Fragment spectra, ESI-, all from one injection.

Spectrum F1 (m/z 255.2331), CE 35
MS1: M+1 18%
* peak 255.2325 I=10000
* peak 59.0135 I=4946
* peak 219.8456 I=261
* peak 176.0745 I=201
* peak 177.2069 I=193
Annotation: C16H31O2-; most likely C16H32O2 as [M-H]-. No structure assigned. Elutes at 1379 s.
Candidates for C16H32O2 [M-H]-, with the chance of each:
- tetradecan-2-yl acetate, CCCCCCCCCCCCC(C)OC(C)=O, p=9%
- tetradecan-6-yl acetate, CCCCCCCCC(CCCCC)OC(C)=O, p=7%
- tetradecan-7-yl acetate, CCCCCCCC(CCCCCC)OC(C)=O, p=6%
- not listed, p=78%
Peak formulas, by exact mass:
- m/z 59.0135 C2H3O2- (C14H28 lost)
- m/z 255.2325 C16H31O2- precursor

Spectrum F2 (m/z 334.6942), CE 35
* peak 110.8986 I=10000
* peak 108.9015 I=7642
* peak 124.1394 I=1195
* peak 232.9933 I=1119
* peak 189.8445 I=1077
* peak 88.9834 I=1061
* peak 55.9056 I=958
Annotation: Reads as inorganic or metal-containing ion. A better scan would help confirm this. Elutes at 1378 s.

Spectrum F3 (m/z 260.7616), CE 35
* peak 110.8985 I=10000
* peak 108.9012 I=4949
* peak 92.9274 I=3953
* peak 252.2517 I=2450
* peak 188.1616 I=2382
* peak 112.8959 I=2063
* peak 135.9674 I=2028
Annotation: Reads as inorganic or metal-containing ion. Elutes at 1380 s.

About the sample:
Species: Vibrio cholerae
Acquired on: Thermo Fusion Orbitrap
Material: bacterial cells
Strain: N16961 background
Method: hilic neg
This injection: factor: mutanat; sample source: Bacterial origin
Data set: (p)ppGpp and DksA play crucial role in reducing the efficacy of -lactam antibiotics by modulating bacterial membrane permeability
